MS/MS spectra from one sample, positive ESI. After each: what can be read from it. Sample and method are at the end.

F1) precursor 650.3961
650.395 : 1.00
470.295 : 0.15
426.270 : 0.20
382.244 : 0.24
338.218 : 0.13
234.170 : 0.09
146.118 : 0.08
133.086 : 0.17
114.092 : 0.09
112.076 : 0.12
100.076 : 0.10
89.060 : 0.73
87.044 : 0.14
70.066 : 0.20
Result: Low-mass fragments fit 146.118 C7H16NO2+, 133.086 C6H13O3+, 114.092 C6H12NO+, 112.076 C6H10NO+, 100.076 C5H10NO+, 89.060 C4H9O2+, 87.044 C4H7O2+, 70.066 C4H8N+. Observed at 2.5 min.

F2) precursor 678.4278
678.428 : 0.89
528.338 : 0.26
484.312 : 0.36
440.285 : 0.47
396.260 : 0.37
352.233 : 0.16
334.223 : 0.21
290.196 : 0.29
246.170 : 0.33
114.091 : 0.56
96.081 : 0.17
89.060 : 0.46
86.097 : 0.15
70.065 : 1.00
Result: Best ion formula, uncertain: C30H64NO15+. Observed at 2.5 min.
Peak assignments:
70.065 C4H8N+
86.097 C5H12N+
89.060 C4H9O2+
96.081 C6H10N+
114.091 C6H12NO+
246.170 C12H24NO4+
290.196 C14H28NO5+
334.223 C16H32NO6+
352.233 C16H34NO7+
396.260 C18H38NO8+
440.285 C20H42NO9+
484.312 C22H46NO10+ (C8H18O5 lost)
528.338 C24H50NO11+ (C6H14O4 lost)
678.428 precursor
Structure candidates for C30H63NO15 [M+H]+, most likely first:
OCCOCCOCCOCCOCCN(CCOCCOCCOCCOCCO)CCOCCOCCOCCOCCO (in silico) (0.09)
OCCOCCOCCOCCOCCOCCOCCNCCOCCOCCOCCOCCOCCOCCOCCO (0.04)
none of these (0.87)

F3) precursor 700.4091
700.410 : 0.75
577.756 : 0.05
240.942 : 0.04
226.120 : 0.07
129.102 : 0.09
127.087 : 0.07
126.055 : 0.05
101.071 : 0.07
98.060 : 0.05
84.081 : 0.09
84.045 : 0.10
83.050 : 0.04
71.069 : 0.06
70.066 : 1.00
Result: Low-mass fragments fit 129.102 C6H13N2O+, 127.087 C6H11N2O+, 126.055 C6H8NO2+, 101.071 C4H9N2O+, 84.081 C5H10N+, 84.045 C4H6NO+, 70.066 C4H8N+. Observed at 2.5 min.

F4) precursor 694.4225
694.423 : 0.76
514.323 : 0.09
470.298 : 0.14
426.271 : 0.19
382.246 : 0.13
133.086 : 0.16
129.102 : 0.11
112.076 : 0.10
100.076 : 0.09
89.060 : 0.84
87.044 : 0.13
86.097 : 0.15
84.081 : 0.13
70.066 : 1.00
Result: Low-mass fragments fit 133.086 C6H13O3+, 129.102 C6H13N2O+, 112.076 C6H10NO+, 100.076 C5H10NO+, 89.060 C4H9O2+, 87.044 C4H7O2+, 86.097 C5H12N+, 84.081 C5H10N+, 70.066 C4H8N+. Observed at 2.6 min.

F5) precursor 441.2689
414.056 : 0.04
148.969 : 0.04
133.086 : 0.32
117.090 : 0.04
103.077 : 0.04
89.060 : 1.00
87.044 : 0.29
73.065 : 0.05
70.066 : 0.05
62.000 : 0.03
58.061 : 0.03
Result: Composition C20H41O10+; not identified further. Observed at 2.6 min.
Peak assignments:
73.065 C4H9O+
87.044 C4H7O2+
89.060 C4H9O2+
133.086 C6H13O3+
Structure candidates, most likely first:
decaethylene glycol, OCCOCCOCCOCCOCCOCCOCCOCCOCCOCCO as [M+H-H2O]+ (0.20)
CCOCCOCCOCCOCCOCCOCCOCCOCCC(=O)OC as [M+H]+ (0.10)
C=COCCOCCOCCOCCOCCOCCOCCOCCOCCO as [M+H]+ (in silico) (0.07)
1,4,7,10,13,16,19,22,25,28-decaoxacyclotriacontane, C1COCCOCCOCCOCCOCCOCCOCCOCCOCCO1 as [M+H]+ (0.05)
none of these (0.58)

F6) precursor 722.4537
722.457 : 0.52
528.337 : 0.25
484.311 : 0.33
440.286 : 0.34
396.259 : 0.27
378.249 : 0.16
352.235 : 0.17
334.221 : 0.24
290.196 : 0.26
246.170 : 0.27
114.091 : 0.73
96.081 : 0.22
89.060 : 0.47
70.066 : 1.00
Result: Best ion formula, uncertain: C32H68NO16+. Observed at 2.6 min.
Peak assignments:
70.066 C4H8N+
89.060 C4H9O2+
96.081 C6H10N+
114.091 C6H12NO+
246.170 C12H24NO4+
290.196 C14H28NO5+
352.235 C16H34NO7+
378.249 C18H36NO7+
396.259 C18H38NO8+
440.286 C20H42NO9+
484.311 C22H46NO10+
528.337 C24H50NO11+ (C8H18O5 lost)
722.457 precursor
Structure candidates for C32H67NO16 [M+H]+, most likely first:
OCCOCCOCCOCCOCCOCCOCCOCCNCCOCCOCCOCCOCCOCCOCCOCCO (0.11)
OCCOCCOCCOCCOCCOCCN(CCOCCOCCOCCOCCO)CCOCCOCCOCCOCCO (in silico) (0.03)
none of these (0.86)

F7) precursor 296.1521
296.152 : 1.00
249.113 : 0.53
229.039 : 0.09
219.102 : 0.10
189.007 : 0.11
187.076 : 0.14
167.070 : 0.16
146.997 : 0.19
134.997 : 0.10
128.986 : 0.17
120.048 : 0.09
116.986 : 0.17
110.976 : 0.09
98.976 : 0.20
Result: No confident match or formula. Observed at 2.7 min.

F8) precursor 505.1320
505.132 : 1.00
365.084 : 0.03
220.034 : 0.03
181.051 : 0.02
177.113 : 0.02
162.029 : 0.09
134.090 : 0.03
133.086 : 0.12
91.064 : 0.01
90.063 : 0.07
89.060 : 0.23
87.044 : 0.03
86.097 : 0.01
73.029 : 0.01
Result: [M+Na]+ of C22H26O12; a weak lead is COc1cc(OC2OC(COC(=O)c3cc(OC)c(O)c(OC)c3)C(O)C(O)C2O)ccc1O or something close to it. Likely class: Tannins. Observed at 2.8 min.
Peak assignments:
73.029 C3H5O2+
87.044 C4H7O2+
89.060 C4H9O2+
133.086 C6H13O3+
162.029 C7H7NaO3+•
177.113 C8H17O4+
181.051 C9H9O4+
220.034 C9H9NaO5+•
365.084 C15H18NaO9+ (C7H8O3 lost)
505.132 precursor
Structure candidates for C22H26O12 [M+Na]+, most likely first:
4-Hydroxy-2-methoxyphenol 1-O-(6-O-syringoyl)glucoside, COc1cc(O)ccc1OC1OC(COC(=O)c2cc(OC)c(O)c(OC)c2)C(O)C(O)C1O (0.10)
COc1cc(OC2OC(COC(=O)c3cc(OC)c(O)c(OC)c3)C(O)C(O)C2O)ccc1O (0.07)
none of these (0.83)

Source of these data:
Species: Homo sapiens
Mass spectrometer: Q Exactive
Treatment: bacteriophage therapy with antibiotics
Method: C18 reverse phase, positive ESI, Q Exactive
Clinical group: Staphylococcus aureus device infection
Material: saliva swab
Extract: methanol-water (4:1)
Time: day 18
Data set: Bacteriophage
Keywords: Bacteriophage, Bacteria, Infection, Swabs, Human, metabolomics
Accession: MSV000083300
